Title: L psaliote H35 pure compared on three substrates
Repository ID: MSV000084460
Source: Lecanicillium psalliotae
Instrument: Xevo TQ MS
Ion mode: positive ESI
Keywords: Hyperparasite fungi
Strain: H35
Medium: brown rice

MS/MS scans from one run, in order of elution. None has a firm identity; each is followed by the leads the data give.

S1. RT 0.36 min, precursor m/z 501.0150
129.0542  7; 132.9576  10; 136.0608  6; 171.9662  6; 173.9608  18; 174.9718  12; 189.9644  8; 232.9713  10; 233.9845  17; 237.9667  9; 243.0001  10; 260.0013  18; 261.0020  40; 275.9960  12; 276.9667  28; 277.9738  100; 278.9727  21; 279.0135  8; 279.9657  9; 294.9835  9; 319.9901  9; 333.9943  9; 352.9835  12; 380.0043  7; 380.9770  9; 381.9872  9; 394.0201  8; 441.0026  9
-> Reads as inorganic or metal-containing ion. Estimated probability 0.80.

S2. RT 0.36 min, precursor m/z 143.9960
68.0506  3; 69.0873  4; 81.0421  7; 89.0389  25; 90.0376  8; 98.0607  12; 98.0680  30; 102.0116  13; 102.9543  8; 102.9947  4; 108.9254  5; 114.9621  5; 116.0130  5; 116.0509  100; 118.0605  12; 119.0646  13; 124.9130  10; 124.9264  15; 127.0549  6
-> Unknown.

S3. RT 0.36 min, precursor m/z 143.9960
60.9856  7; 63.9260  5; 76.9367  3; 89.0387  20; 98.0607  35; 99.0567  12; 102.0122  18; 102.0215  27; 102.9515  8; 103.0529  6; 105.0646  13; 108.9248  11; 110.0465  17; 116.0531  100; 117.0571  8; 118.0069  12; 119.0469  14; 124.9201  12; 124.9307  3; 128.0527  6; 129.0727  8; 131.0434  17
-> No confident match or formula.

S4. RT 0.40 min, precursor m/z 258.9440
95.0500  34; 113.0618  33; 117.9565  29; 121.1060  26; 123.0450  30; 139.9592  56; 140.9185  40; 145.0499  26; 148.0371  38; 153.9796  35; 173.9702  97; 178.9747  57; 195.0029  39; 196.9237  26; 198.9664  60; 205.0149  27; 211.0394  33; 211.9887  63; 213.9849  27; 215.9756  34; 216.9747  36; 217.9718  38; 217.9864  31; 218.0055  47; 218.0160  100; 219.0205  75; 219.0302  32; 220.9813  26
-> Unassigned.

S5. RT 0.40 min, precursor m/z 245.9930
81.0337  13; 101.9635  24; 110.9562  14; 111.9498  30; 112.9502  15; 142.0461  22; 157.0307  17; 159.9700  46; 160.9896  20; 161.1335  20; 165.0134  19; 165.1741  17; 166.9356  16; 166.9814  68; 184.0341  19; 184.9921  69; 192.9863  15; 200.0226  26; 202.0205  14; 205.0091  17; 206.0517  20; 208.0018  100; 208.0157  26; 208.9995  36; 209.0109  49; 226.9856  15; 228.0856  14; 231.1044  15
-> No annotation.

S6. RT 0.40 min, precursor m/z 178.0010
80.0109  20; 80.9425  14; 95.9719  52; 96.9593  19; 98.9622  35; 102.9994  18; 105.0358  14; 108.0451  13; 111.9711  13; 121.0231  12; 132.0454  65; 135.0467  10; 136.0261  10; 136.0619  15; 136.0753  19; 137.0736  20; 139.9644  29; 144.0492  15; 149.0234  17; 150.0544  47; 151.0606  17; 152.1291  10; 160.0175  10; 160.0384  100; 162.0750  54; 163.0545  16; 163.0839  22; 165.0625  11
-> Unassigned.

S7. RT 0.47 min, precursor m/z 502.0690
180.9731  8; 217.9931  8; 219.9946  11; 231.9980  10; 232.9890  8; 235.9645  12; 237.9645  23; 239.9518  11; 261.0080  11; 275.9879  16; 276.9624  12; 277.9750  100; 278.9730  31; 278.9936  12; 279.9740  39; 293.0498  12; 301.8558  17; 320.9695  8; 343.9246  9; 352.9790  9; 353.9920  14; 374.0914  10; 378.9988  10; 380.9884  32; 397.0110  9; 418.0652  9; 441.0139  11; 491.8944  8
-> Reads as inorganic or metal-containing ion. Estimated probability 0.65.

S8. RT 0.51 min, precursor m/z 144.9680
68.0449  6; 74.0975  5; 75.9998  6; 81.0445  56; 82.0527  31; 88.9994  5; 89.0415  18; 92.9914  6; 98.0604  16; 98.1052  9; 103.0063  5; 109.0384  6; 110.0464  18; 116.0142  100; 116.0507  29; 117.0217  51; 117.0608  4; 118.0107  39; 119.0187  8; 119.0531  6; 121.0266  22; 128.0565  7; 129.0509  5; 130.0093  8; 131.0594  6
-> No confident match or formula.

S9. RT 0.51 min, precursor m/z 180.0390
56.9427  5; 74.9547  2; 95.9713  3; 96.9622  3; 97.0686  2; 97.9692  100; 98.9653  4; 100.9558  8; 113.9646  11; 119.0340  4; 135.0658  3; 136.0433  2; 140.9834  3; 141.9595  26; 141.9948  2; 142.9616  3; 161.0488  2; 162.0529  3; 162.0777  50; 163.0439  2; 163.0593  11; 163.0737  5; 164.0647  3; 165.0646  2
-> Reads as inorganic or metal-containing ion. Estimated probability 0.80.

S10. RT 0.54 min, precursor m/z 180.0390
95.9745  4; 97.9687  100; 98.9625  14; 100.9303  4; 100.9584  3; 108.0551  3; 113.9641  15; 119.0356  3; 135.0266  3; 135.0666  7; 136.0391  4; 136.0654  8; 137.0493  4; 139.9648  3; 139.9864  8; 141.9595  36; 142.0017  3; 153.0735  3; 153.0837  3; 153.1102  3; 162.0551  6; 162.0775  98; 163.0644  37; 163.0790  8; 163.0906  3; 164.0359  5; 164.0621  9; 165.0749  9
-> Reads as inorganic or metal-containing ion. Estimated probability 0.80.

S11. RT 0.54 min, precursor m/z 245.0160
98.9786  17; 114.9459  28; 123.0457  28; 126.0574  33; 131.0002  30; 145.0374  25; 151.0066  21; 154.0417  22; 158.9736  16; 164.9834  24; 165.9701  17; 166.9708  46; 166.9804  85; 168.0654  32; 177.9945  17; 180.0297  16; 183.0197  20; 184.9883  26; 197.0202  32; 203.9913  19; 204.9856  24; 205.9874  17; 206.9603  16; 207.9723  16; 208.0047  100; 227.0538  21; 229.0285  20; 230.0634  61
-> Unknown.

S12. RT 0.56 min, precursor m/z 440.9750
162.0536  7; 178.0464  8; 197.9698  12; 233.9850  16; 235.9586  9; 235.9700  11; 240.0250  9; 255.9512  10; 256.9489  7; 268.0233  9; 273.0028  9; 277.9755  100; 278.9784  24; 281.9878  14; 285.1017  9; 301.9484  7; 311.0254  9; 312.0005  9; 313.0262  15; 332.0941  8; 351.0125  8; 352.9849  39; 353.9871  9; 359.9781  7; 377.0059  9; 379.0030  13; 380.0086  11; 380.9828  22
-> Reads as inorganic or metal-containing ion. Estimated probability 0.65.

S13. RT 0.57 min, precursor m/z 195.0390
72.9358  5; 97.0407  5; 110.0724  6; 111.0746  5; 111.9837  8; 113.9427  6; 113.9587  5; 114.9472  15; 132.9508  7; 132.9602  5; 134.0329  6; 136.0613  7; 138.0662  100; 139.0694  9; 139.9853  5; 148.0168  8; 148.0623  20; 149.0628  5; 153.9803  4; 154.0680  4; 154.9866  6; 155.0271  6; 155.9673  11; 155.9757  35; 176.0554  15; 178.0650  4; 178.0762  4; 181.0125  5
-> Reads as inorganic or metal-containing ion. This scan alone may not settle the call. Estimated probability 0.78.

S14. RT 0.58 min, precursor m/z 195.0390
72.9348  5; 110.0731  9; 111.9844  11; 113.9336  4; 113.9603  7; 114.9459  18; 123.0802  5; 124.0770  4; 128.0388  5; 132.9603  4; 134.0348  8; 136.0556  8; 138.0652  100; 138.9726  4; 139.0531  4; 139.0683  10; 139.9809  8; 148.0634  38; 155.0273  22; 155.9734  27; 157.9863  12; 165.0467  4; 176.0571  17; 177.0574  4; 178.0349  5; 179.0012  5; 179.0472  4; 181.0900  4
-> Reads as inorganic or metal-containing ion. This scan alone may not settle the call. Estimated probability 0.78.

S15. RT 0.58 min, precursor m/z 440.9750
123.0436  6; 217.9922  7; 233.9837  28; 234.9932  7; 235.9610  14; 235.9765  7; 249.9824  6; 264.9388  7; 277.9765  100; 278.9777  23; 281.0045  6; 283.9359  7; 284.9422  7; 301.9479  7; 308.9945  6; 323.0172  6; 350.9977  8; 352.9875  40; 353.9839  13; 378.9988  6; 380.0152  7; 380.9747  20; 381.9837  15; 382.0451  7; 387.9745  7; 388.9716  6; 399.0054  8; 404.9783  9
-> Reads as inorganic or metal-containing ion. Estimated probability 0.65.

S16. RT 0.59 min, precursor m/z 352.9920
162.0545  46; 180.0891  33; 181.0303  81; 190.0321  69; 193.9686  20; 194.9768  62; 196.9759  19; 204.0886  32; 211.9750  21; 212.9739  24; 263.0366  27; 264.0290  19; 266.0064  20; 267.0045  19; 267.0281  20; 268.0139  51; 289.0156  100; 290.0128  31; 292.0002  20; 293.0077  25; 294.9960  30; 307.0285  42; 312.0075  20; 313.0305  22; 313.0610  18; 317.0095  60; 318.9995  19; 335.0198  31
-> Fragments: 290.0128 C15H10Cl2NO+, 194.9768 C10H5Cl2+, 190.0321 C10H8NOS+, 162.0545 C9H8NO2+. Ion formula probably C15H11Cl2N2O2S+. Some main peaks are unassigned, so the spectrum may be mixed.

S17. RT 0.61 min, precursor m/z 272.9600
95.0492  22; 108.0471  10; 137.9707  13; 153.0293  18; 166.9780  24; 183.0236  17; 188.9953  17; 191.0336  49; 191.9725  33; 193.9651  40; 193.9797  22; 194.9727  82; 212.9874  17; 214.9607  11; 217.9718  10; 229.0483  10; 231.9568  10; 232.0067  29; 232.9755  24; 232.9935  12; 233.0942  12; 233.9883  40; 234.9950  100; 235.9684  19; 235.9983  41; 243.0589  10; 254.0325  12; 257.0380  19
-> Not annotated.

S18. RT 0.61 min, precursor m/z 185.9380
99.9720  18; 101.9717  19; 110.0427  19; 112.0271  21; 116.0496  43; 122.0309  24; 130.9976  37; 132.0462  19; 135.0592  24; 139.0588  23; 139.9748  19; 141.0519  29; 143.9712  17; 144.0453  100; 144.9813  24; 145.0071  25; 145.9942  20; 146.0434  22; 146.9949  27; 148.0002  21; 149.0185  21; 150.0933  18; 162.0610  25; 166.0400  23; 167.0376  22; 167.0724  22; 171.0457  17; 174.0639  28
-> Not annotated.

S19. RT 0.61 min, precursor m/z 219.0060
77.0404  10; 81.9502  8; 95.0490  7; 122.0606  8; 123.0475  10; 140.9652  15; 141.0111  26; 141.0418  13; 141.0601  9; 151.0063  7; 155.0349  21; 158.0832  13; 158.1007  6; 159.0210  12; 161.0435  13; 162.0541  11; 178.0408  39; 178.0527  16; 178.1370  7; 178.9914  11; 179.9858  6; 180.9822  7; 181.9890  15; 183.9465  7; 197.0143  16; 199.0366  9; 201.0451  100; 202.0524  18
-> Low-mass fragments fit 155.0349 C7H7O4+.
